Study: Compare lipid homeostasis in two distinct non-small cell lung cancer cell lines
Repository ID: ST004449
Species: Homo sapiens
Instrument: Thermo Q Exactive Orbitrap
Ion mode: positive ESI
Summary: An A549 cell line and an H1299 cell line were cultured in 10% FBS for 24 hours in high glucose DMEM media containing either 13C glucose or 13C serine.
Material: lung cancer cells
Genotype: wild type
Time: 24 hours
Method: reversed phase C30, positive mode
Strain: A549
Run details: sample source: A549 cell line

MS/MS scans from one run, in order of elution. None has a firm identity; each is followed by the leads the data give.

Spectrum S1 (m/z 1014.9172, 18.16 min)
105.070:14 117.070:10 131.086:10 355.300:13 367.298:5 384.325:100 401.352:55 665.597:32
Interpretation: Fragments with one fitting formula: 131.086 C10H11+, 117.070 C9H9+, 105.070 C8H9+.

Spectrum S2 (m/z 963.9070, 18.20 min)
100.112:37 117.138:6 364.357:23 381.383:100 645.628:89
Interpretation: Fragments with one fitting formula: 117.138 C6H17N2+, 100.112 C6H14N+.

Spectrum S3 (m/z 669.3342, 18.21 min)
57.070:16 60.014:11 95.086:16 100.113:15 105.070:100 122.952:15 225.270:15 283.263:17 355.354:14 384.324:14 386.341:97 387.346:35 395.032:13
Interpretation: Fragments with one fitting formula: 105.070 C8H9+, 100.113 C6H14N+, 95.086 C7H11+, 57.070 C4H9+.

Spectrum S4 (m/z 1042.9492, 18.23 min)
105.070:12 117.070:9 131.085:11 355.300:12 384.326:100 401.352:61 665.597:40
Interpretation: Fragments with one fitting formula: 131.085 C10H11+, 117.070 C9H9+, 105.070 C8H9+.

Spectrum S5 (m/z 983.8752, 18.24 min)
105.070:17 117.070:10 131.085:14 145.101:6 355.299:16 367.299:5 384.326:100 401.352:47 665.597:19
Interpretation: Fragments with one fitting formula: 145.101 C11H13+, 131.085 C10H11+, 117.070 C9H9+, 105.070 C8H9+.

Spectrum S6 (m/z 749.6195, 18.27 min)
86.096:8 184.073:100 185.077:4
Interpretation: Probably SM 36:0;O3, C41H85N2O7P, as [M+H]+. This scan alone may not settle the call. (p = 0.75)

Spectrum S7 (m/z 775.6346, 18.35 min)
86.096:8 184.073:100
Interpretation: Probably SM 38:1;O3, C43H88N2O7P, as [M]+. (p = 0.85)

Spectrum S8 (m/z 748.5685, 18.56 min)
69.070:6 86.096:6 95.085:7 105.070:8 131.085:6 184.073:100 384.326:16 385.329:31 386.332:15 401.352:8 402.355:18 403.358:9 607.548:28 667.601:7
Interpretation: Fragments with one fitting formula: 131.085 C10H11+, 105.070 C8H9+, 95.085 C7H11+, 86.096 C5H12N+, 69.070 C5H9+. The spectrum may be mixed.

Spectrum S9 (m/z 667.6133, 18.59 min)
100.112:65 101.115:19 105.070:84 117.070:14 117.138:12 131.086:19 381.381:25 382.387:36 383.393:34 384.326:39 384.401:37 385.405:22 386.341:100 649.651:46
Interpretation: Best ion formula, uncertain: C44H79N2O2+. Another ion of the same compound would help confirm this. (p = 0.68)

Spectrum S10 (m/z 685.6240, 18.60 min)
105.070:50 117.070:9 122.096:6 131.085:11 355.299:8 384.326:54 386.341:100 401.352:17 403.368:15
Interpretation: Best ion formula, uncertain: C44H81N2O3+. (p = 0.67).
Structure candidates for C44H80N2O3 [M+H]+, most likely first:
- 0.15 CCCCCCCCCCCCCCCCCC(=O)NCc1cccc(CNC(=O)CCCCCCCCCCC(O)CCCCCC)c1
- 0.04 CCCCCCCCCCCCCCCCCC(=O)NCc1ccc(CNC(=O)CCCCCCCCCCC(O)CCCCCC)cc1 (in silico)
- 0.81 other

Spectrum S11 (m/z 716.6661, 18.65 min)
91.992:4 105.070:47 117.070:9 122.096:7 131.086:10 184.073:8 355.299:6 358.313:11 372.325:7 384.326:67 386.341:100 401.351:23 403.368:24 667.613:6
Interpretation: Fragments with one fitting formula: 131.086 C10H11+, 122.096 C8H12N+, 117.070 C9H9+, 105.070 C8H9+. Tentative formulas, best first: C43H91NO4P+ (score 0.11, explains 92%).

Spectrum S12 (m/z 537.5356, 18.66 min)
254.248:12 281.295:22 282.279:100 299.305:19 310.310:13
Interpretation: Tentatively N-[2-(hexadecanoylamino)ethyl]hexadecanamide, CCCCCCCCCCCCCCCC(=O)NCCNC(=O)CCCCCCCCCCCCCCC or a related isomer (C34H68N2O2, [M+H]+). (p = 0.57).
Structure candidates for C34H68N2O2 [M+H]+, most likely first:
- 0.57 N-[2-(hexadecanoylamino)ethyl]hexadecanamide, CCCCCCCCCCCCCCCC(=O)NCCNC(=O)CCCCCCCCCCCCCCC
- 0.04 CCCCCCCCCCCCCCCCCC(=O)NCCNC(=O)CCCCCCCCCCCCC (in silico)
- 0.39 other

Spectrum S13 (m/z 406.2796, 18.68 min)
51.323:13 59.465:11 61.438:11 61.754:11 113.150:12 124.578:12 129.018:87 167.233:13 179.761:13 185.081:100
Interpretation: Likely formula C20H36O7 ([M+NH4]+, ion C20H40NO7+). Class: Carboxylic acids and derivatives. This scan alone may not settle the call. (p = 0.93).
Structure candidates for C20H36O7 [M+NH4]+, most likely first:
- 0.25 CCCCCCOC(=O)C(O)(CC(=O)OCCCC)CC(=O)OCCCC
- 0.13 CCCCCCOC(=O)CC(O)(CC(=O)OCCCC)C(=O)OCCCC (in silico)
- 0.03 tributyl 2-ethoxypropane-1,2,3-tricarboxylate, CCCCOC(=O)CC(CC(=O)OCCCC)(OCC)C(=O)OCCCC
- 0.59 other

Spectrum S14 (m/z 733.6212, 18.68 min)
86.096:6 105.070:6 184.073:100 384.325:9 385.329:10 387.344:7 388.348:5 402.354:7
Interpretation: Peaks explained: 384.325 C26H42NO+, 184.073 C5H15NO4P+. Likely formula C41H85N2O6P ([M+H]+, ion C41H86N2O6P+). (p = 0.86) The spectrum may be mixed.

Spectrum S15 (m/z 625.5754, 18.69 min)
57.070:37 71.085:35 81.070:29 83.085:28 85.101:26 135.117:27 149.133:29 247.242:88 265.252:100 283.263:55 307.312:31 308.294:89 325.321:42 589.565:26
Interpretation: Fragments with one fitting formula: 149.133 C11H17+, 83.085 C6H11+, 81.070 C6H9+, 71.085 C5H11+, 57.070 C4H9+. Tentative formulas, best first: C38H78N2O2P+ (score 0.19, explains 100%).

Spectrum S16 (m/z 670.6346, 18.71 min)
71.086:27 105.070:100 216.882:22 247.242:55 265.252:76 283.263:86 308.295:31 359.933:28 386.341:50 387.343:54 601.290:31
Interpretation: Fragments with one fitting formula: 105.070 C8H9+, 71.086 C5H11+. Tentative formulas, best first: C41H84NO5+ (score 0.46, explains 61%).

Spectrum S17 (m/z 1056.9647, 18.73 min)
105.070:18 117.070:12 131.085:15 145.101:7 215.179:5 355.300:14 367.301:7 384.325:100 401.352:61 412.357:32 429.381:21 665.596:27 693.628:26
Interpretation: Fragments with one fitting formula: 145.101 C11H13+, 131.085 C10H11+, 117.070 C9H9+, 105.070 C8H9+.

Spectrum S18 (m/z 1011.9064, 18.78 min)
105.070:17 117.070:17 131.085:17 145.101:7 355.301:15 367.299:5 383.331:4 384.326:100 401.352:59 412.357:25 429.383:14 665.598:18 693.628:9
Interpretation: Fragments with one fitting formula: 145.101 C11H13+, 131.085 C10H11+, 117.070 C9H9+, 105.070 C8H9+.

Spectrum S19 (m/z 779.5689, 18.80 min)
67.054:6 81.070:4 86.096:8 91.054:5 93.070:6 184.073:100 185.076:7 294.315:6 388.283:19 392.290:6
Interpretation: Fragments with one fitting formula: 93.070 C7H9+, 91.054 C7H7+, 86.096 C5H12N+, 67.054 C5H7+.

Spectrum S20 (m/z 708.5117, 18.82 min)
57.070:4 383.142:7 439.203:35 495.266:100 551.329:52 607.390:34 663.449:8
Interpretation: Tentative formulas, best first: C37H76NO7P2+ (score 0.17, explains 93%).

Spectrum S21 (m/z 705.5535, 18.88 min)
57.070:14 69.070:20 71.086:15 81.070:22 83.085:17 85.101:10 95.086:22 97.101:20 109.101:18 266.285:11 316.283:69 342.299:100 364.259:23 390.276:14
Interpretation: Fragments with one fitting formula: 109.101 C8H13+, 97.101 C7H13+, 95.086 C7H11+, 81.070 C6H9+, 69.070 C5H9+. Tentative formulas, best first: C38H78N2O7P+ (score 0.50, explains 97%).

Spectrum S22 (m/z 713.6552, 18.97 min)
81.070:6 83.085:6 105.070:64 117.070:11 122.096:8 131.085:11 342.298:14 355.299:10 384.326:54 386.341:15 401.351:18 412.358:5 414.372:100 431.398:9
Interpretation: Tentative formulas, best first: C46H85N2O3+ (score 0.51, explains 92%). The first would be C46H84N2O3 as [M+H]+. Assuming C46H85N2O3+: assigned ions: 414.372 C28H48NO+, 401.351 C26H45N2O+, 386.341 C26H44NO+, 384.326 C26H42NO+, 342.298 C20H40NO3+, 105.070 C8H9+.

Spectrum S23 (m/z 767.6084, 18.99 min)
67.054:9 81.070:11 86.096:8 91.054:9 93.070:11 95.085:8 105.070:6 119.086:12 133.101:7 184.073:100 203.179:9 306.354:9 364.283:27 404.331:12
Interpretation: Fragments with one fitting formula: 119.086 C9H11+, 93.070 C7H9+, 91.054 C7H7+, 81.070 C6H9+, 67.054 C5H7+.

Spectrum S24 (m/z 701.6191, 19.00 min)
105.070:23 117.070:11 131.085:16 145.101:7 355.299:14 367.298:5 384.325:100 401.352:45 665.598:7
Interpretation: Peaks explained: 401.352 C26H45N2O+, 384.325 C26H42NO+, 355.299 C25H39O+, 131.085 C10H11+, 117.070 C9H9+, 105.070 C8H9+. Tentatively CCCCCCC(O)CCCCCCCCCCC(=O)NCc1cccc(CNC(=O)CCCCCCCCCCC(O)CCCCCC)c1 or a related isomer (C44H80N2O4, [M+H]+). Class: Fatty Acyls. (p = 0.54).
Structure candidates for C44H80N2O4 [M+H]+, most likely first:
- 0.54 CCCCCCC(O)CCCCCCCCCCC(=O)NCc1cccc(CNC(=O)CCCCCCCCCCC(O)CCCCCC)c1
- 0.46 other

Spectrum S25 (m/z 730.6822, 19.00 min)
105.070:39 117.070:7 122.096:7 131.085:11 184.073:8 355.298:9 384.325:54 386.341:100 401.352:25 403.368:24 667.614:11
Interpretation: Fragments with one fitting formula: 131.085 C10H11+, 122.096 C8H12N+, 117.070 C9H9+, 105.070 C8H9+. Tentative formulas, best first: C46H88N3O3+ (score 0.14, explains 94%); C44H93NO4P+ (score 0.12, explains 96%).

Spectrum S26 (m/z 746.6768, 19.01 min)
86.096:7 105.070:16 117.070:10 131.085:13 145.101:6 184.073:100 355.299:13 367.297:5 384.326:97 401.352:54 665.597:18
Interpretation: Fragments with one fitting formula: 145.101 C11H13+, 131.085 C10H11+, 117.070 C9H9+, 105.070 C8H9+, 86.096 C5H12N+. Tentative formulas, best first: C44H93NO5P+ (score 0.15, explains 100%).

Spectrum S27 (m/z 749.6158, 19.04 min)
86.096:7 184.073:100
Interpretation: Tentative formulas, best first: C41H86N2O7P+ (score 0.72, explains 100%). Assuming C41H86N2O7P+: main product ions: 184.073 C5H15NO4P+, 86.096 C5H12N+.

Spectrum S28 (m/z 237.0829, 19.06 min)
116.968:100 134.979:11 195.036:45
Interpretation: Probably not a sample metabolite as such: calcium adduct ion, CaC8H21O3S+. (p = 0.93)

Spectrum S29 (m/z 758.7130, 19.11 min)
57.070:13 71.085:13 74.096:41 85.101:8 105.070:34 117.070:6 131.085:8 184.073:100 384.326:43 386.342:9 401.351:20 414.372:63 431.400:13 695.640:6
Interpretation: Fragments with one fitting formula: 131.085 C10H11+, 105.070 C8H9+, 74.096 C4H12N+, 71.085 C5H11+, 57.070 C4H9+. Tentative formulas, best first: C46H97NO4P+ (score 0.11, explains 94%).
